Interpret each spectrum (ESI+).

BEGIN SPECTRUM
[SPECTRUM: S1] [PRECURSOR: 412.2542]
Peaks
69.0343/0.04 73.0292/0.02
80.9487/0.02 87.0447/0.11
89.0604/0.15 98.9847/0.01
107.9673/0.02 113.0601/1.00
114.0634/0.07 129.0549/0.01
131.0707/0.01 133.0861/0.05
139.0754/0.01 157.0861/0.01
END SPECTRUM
By mass alone: 113.0601 C6H9O2+, 89.0604 C4H9O2+, 87.0447 C4H7O2+. RT 240 s.

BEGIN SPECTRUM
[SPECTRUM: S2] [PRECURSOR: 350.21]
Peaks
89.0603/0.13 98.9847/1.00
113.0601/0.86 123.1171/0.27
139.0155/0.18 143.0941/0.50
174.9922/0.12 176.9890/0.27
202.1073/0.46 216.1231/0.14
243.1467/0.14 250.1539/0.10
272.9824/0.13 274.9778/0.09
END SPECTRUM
By mass alone: 123.1171 C9H15+, 113.0601 C6H9O2+, 89.0603 C4H9O2+. RT 237 s.

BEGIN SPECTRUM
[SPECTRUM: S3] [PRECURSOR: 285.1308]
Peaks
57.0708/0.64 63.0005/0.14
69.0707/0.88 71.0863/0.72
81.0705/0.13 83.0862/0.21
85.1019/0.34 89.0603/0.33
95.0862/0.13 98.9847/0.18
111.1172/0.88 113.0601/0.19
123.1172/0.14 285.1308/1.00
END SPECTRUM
By mass alone: 123.1172 C9H15+, 113.0601 C6H9O2+, 111.1172 C8H15+, 95.0862 C7H11+, 89.0603 C4H9O2+, 85.1019 C6H13+, 83.0862 C6H11+, 81.0705 C6H9+, 71.0863 C5H11+, 69.0707 C5H9+. RT 242 s.

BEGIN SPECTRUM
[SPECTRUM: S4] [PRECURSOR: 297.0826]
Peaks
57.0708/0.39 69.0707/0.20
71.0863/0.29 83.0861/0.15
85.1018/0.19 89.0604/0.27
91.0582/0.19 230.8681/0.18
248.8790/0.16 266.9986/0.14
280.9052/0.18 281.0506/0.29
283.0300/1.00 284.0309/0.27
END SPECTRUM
By mass alone: 89.0604 C4H9O2+, 85.1018 C6H13+, 83.0861 C6H11+, 71.0863 C5H11+, 69.0707 C5H9+. RT 232 s.

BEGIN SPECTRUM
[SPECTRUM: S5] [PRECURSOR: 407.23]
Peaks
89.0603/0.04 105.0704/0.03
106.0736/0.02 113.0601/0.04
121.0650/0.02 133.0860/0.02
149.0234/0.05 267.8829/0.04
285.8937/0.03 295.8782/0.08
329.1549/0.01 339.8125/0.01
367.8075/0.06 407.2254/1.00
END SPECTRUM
By mass alone: 121.0650 C8H9O+, 113.0601 C6H9O2+, 105.0704 C8H9+, 89.0603 C4H9O2+. RT 228 s.

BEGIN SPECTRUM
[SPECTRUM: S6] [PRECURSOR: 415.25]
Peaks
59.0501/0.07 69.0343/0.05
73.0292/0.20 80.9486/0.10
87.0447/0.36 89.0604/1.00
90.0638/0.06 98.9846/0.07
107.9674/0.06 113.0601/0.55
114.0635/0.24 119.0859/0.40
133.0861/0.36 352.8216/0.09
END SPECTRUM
By mass alone: 119.0859 C9H11+, 113.0601 C6H9O2+, 89.0604 C4H9O2+, 87.0447 C4H7O2+, 73.0292 C3H5O2+, 69.0343 C4H5O+. RT 242 s.

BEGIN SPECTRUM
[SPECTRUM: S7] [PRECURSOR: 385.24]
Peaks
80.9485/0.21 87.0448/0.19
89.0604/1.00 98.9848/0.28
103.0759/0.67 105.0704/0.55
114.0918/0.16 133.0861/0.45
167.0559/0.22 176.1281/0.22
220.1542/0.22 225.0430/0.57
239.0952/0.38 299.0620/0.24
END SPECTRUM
By mass alone: 114.0918 C6H12NO+, 105.0704 C8H9+, 103.0759 C5H11O2+, 89.0604 C4H9O2+, 87.0448 C4H7O2+. RT 239 s.

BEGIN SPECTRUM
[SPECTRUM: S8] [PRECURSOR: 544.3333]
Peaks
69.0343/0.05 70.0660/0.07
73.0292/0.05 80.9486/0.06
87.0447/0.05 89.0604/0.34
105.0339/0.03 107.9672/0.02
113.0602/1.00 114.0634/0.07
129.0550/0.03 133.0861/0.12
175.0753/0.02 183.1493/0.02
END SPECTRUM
By mass alone: 113.0602 C6H9O2+, 89.0604 C4H9O2+, 70.0660 C4H8N+, 69.0343 C4H5O+. RT 242 s.

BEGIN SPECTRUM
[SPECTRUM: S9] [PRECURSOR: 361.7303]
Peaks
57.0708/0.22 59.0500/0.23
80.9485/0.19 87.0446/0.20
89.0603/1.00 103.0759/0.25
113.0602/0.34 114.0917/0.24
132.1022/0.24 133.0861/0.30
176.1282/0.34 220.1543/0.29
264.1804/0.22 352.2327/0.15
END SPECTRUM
By mass alone: 132.1022 C6H14NO2+, 114.0917 C6H12NO+, 113.0602 C6H9O2+, 103.0759 C5H11O2+, 89.0603 C4H9O2+, 87.0446 C4H7O2+, 59.0500 C3H7O+. RT 231 s.

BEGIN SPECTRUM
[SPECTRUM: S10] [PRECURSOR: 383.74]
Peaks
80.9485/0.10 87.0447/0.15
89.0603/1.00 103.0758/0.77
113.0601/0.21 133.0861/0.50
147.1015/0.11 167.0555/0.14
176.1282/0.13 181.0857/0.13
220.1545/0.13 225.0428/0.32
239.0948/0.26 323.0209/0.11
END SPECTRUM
By mass alone: 113.0601 C6H9O2+, 103.0758 C5H11O2+, 89.0603 C4H9O2+, 87.0447 C4H7O2+. RT 235 s.

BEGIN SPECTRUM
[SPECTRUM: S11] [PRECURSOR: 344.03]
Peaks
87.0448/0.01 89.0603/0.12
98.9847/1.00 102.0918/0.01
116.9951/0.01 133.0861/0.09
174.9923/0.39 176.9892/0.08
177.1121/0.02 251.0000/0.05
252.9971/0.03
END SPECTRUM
By mass alone: 89.0603 C4H9O2+. RT 230 s.

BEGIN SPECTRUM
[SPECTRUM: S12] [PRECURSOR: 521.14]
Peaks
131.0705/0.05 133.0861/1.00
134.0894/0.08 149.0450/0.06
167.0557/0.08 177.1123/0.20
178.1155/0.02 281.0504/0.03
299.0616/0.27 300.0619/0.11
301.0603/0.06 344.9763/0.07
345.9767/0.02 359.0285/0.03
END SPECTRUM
By mass alone: 149.0450 C5H9O5+. RT 224 s.

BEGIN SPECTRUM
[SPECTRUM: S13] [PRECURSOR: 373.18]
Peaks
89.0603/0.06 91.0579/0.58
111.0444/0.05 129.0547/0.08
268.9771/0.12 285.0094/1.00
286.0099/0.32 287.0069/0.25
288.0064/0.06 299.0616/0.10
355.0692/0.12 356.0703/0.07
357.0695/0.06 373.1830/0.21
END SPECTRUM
By mass alone: 111.0444 C6H7O2+, 89.0603 C4H9O2+. RT 233 s.

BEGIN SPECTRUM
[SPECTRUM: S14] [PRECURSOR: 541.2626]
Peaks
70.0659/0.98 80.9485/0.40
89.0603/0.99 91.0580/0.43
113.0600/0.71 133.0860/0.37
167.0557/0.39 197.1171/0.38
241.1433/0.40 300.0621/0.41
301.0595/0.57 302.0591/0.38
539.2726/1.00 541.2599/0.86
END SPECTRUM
By mass alone: 113.0600 C6H9O2+, 89.0603 C4H9O2+, 70.0659 C4H8N+. RT 233 s.

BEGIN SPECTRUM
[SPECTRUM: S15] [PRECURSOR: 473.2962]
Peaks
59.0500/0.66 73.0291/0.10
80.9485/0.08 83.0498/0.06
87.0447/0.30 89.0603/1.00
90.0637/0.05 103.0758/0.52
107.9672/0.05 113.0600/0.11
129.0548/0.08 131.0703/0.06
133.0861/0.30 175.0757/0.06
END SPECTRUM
By mass alone: 129.0548 C6H9O3+, 113.0600 C6H9O2+, 103.0758 C5H11O2+, 89.0603 C4H9O2+, 87.0447 C4H7O2+, 83.0498 C5H7O+, 73.0291 C3H5O2+, 59.0500 C3H7O+. RT 243 s.

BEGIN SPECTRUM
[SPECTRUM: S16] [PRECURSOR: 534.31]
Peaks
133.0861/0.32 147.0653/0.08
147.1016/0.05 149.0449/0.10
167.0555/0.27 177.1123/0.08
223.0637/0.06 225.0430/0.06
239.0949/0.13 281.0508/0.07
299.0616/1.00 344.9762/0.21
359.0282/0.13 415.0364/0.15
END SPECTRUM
Reads as siloxane background ion. RT 224 s.

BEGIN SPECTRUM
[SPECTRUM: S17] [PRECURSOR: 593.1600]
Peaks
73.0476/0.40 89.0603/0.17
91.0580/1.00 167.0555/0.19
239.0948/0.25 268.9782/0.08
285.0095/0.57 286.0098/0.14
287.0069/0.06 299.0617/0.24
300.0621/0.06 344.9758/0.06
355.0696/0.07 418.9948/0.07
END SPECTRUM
By mass alone: 89.0603 C4H9O2+. RT 234 s.

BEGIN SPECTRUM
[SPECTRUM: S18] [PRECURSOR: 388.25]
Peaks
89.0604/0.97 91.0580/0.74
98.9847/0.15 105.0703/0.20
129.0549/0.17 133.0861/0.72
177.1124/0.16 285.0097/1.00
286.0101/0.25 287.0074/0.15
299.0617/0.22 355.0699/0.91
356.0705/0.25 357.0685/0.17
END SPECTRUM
Likely magnesium adduct ion: MgC14H37N4O5Na+. RT 241 s.

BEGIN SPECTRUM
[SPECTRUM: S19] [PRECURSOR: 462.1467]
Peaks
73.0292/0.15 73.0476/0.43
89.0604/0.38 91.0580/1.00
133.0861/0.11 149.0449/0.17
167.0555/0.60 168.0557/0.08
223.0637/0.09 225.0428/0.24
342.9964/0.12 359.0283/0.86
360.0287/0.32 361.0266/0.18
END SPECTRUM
Reads as siloxane background ion. RT 233 s.

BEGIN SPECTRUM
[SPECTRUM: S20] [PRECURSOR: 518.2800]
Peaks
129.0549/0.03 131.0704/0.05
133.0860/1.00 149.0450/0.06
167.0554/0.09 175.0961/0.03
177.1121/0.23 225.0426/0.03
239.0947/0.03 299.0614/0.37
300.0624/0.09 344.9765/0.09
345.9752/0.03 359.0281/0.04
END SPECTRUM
By mass alone: 149.0450 C5H9O5+, 131.0704 C6H11O3+. RT 225 s.

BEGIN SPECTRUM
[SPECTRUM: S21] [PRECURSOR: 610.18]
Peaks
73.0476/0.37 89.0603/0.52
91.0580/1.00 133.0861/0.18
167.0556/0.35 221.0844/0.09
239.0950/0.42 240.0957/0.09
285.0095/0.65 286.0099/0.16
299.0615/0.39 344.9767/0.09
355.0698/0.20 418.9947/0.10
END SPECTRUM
By mass alone: 89.0603 C4H9O2+. RT 241 s.

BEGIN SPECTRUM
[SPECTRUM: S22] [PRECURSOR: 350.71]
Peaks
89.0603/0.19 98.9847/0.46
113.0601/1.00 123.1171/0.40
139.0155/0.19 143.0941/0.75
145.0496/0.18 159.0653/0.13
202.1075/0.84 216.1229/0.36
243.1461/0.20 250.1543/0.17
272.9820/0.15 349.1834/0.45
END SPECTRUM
By mass alone: 123.1171 C9H15+, 113.0601 C6H9O2+, 89.0603 C4H9O2+. RT 231 s.

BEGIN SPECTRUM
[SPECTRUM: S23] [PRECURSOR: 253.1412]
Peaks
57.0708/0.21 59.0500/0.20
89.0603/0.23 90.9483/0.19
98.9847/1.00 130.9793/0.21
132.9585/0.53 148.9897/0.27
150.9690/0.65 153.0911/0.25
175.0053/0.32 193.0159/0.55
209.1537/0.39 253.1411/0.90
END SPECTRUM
By mass alone: 89.0603 C4H9O2+. RT 231 s.

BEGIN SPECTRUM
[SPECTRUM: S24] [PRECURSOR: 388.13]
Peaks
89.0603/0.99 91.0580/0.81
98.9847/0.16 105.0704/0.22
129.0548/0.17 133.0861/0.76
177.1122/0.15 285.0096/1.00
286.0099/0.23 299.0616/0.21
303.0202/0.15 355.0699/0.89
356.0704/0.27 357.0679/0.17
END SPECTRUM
By mass alone: 129.0548 C6H9O3+, 105.0704 C8H9+, 89.0603 C4H9O2+. RT 236 s.

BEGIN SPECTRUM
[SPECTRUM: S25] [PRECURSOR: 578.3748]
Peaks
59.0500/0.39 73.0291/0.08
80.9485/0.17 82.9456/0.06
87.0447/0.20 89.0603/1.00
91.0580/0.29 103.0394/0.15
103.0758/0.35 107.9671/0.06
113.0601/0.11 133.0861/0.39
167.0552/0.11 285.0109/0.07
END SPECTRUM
By mass alone: 113.0601 C6H9O2+, 103.0758 C5H11O2+, 103.0394 C4H7O3+, 89.0603 C4H9O2+, 87.0447 C4H7O2+, 73.0291 C3H5O2+, 59.0500 C3H7O+. RT 242 s.

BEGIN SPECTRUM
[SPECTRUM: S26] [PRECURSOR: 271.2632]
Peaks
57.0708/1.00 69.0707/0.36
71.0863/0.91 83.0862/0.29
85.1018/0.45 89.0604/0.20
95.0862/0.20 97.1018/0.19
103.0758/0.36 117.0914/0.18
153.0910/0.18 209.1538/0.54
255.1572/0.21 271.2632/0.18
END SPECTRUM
By mass alone: 117.0914 C6H13O2+, 103.0758 C5H11O2+, 97.1018 C7H13+, 89.0604 C4H9O2+, 85.1018 C6H13+, 83.0862 C6H11+, 71.0863 C5H11+, 69.0707 C5H9+. RT 239 s.

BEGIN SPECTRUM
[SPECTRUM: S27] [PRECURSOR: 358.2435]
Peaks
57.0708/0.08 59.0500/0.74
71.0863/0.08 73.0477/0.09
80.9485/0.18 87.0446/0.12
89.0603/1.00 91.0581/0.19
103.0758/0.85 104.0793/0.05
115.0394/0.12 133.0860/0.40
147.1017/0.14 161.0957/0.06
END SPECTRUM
By mass alone: 115.0394 C5H7O3+, 103.0758 C5H11O2+, 89.0603 C4H9O2+, 87.0446 C4H7O2+, 71.0863 C5H11+, 59.0500 C3H7O+. RT 239 s.

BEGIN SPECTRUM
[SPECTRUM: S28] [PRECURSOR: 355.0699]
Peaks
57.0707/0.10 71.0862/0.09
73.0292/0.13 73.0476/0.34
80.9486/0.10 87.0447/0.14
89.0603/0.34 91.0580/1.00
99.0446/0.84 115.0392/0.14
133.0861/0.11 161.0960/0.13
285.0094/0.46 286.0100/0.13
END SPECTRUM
By mass alone: 115.0392 C5H7O3+, 99.0446 C5H7O2+, 89.0603 C4H9O2+, 87.0447 C4H7O2+, 73.0292 C3H5O2+, 71.0862 C5H11+. RT 230 s.

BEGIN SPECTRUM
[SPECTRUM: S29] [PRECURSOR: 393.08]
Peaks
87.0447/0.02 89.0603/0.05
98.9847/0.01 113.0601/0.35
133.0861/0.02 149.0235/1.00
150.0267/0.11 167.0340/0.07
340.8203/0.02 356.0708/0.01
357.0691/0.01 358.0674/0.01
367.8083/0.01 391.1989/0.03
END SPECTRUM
By mass alone: 113.0601 C6H9O2+, 89.0603 C4H9O2+. RT 226 s.

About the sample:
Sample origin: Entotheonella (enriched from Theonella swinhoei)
Instrument: Q Exactive
Dataset: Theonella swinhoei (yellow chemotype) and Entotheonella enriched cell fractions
